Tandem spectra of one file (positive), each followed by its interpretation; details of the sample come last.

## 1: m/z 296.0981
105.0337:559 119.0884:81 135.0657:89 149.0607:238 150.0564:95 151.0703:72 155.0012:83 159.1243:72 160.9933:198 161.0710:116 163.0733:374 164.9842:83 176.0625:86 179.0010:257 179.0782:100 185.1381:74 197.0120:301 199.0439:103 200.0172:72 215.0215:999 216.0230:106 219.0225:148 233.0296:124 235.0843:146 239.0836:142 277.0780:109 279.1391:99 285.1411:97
Tentative composition C11H14N5O5+. Retention time: 4.8 min.

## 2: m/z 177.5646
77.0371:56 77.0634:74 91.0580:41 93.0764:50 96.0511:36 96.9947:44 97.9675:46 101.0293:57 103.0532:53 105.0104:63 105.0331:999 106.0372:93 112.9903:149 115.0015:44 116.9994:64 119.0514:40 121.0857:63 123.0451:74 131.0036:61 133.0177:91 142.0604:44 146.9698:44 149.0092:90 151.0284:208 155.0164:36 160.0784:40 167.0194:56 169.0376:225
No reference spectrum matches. Formula: undetermined. Retention time: 4.9 min.

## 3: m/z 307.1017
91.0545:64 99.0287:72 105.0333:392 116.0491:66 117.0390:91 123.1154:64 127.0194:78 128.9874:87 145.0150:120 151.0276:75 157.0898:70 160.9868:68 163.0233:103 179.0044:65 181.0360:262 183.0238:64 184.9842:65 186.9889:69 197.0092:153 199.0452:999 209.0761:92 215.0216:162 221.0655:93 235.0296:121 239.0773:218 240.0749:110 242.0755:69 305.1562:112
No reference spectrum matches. Formula: undetermined. Small ions: 116.0491 C8H6N+, 91.0545 C7H7+. Retention time: 4.9 min.

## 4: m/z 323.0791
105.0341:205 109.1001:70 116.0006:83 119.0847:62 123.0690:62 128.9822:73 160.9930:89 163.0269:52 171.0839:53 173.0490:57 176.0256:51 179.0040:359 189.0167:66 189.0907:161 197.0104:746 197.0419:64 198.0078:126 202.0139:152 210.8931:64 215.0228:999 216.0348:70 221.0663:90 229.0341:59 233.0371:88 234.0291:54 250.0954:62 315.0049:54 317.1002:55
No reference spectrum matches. Formula: undetermined. Small ions: 119.0847 C9H11+, 109.1001 C8H13+. Retention time: 4.9 min.

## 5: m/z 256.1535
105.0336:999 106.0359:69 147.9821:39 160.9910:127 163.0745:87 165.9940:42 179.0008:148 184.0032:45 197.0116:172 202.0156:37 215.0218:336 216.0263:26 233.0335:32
Likely formula C13H18O4 ([M+NH4]+, ion C13H22NO4+). Estimated probability 0.78. Retention time: 4.9 min.

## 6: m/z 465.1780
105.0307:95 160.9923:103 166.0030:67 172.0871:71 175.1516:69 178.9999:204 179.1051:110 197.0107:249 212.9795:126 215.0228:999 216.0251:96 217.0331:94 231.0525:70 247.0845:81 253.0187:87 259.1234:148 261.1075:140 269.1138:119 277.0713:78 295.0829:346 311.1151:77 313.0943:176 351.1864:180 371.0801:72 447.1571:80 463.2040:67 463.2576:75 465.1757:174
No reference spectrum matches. Ranked ion formulas (unconfirmed): C21H29N4O6S+ (88% of fragment height). Retention time: 5.0 min.

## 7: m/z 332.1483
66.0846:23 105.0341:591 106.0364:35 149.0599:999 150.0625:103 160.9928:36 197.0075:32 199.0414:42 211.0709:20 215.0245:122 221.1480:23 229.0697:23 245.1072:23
C18H18O5, seen as [M+NH4]+; assigned to Diethylene glycol dibenzoate, O=C(OCCOCCOC(=O)c1ccccc1)c1ccccc1. A better scan would help confirm this. Estimated probability 0.91. Retention time: 5.0 min.
Ranked candidates for C18H18O5 [M+NH4]+: Diethylene glycol dibenzoate, O=C(OCCOCCOC(=O)c1ccccc1)c1ccccc1 91% | not listed 9%

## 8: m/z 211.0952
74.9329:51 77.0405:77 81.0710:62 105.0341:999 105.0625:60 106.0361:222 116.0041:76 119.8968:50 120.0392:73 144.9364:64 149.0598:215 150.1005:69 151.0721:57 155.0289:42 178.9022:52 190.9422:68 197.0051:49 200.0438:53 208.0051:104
Tentatively 2-(2-Hydroxyethoxy)ethyl benzoate, O=C(OCCOCCO)c1ccccc1 (C11H14O4, [M+H]+). A better scan would help confirm this. Estimated probability 0.69. Retention time: 5.0 min.
Ranked candidates for C11H14O4 [M+H]+: 2-(2-Hydroxyethoxy)ethyl benzoate, O=C(OCCOCCO)c1ccccc1 69% | not listed 31%

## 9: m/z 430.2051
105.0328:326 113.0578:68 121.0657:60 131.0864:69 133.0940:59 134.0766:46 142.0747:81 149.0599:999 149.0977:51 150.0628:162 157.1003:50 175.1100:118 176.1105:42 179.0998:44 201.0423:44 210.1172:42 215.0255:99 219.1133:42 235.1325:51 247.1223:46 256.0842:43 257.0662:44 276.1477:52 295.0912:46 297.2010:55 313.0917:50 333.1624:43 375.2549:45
Likely formula C20H28O9 ([M+NH4]+, ion C20H32NO9+). A better scan would help confirm this. Estimated probability 0.85. Retention time: 5.1 min.

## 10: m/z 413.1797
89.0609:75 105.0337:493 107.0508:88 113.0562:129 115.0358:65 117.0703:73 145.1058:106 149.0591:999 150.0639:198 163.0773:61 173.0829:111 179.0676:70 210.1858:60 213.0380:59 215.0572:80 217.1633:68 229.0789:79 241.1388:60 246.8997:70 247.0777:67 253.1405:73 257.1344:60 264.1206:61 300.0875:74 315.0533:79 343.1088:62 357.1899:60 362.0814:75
Tentative composition C20H29O9+. Another ion of the same compound would help confirm this. Estimated probability 0.66. Retention time: 5.1 min.

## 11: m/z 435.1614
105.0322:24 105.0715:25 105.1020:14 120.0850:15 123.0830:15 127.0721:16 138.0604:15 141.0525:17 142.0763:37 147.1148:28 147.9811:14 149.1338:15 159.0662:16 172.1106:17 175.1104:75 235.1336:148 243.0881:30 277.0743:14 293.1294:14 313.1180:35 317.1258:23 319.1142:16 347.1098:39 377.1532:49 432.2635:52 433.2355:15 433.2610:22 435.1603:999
Tentative composition C20H28NaO9+. A better scan would help confirm this. Retention time: 5.1 min.

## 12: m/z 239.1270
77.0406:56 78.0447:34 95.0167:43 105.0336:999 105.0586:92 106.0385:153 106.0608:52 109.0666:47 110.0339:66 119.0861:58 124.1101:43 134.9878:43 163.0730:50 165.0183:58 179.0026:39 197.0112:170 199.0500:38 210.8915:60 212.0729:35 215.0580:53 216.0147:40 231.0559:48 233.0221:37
Tentative composition C13H19O4+. Estimated probability 0.68. Retention time: 5.1 min.

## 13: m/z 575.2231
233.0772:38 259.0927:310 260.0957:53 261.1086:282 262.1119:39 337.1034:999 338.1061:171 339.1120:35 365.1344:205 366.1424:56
Assigned ions: 337.1034 C18H18NaO5+, 259.0927 C13H16NaO4+. Tentative composition C31H36NaO9+. Estimated probability 0.60. Retention time: 5.1 min.

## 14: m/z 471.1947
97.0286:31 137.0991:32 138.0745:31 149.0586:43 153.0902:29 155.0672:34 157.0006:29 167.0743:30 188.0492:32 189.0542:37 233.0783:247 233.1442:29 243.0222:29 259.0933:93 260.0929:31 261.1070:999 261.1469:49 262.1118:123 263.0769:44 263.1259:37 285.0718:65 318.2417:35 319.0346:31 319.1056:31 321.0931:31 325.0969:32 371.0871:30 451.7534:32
Tentative composition C24H32NaO8+. A better scan would help confirm this. Some main peaks are unassigned, so the spectrum may be mixed. Retention time: 5.2 min.

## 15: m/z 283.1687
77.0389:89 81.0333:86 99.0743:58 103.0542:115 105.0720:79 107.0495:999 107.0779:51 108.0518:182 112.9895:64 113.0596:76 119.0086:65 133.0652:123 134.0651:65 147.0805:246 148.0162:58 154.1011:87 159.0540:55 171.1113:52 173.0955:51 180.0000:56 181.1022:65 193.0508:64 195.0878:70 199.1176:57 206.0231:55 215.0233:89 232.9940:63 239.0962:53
Tentative composition C19H23O2+. Estimated probability 0.90. Retention time: 5.2 min.

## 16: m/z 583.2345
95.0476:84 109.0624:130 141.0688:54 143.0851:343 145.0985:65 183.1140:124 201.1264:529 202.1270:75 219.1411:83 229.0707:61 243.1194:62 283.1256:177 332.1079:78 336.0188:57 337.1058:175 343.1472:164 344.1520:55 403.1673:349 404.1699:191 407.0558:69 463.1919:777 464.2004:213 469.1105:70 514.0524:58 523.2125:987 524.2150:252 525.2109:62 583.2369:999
Tentative composition C26H40NaO13+. Estimated probability 0.58. Retention time: 5.3 min.

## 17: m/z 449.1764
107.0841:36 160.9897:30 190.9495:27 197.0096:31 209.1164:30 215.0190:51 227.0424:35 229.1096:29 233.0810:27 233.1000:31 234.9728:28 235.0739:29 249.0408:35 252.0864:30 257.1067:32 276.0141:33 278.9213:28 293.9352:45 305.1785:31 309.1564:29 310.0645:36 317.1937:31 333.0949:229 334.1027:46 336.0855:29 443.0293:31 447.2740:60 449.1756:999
Tentative composition C21H30NaO9+. A better scan would help confirm this. Retention time: 5.3 min.

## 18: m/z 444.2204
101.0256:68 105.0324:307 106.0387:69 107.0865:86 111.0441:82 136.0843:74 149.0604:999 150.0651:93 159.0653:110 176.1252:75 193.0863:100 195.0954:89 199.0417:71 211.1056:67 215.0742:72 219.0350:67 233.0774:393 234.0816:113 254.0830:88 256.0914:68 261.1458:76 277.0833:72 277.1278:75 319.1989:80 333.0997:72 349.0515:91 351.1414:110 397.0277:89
Tentative composition C21H34NO9+. A better scan would help confirm this. Retention time: 5.3 min.

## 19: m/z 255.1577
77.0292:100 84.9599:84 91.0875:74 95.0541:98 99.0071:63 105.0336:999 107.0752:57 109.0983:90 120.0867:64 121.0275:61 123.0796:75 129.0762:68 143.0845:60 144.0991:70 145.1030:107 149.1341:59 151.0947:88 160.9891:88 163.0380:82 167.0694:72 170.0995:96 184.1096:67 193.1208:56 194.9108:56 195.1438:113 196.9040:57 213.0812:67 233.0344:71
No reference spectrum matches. Ranked ion formulas (unconfirmed): C14H23O4+ (28% of fragment height). Small ions: 99.0071 C4H3O3+. Retention time: 5.4 min.

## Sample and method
Organism or sample type: Homo sapiens
Mass spectrometer: maXis
Study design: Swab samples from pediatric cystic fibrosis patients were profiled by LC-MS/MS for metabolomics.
Method: maXis LC-MS/MS
Clinical group: pediatric cystic fibrosis
Study: Pediatric CF samples
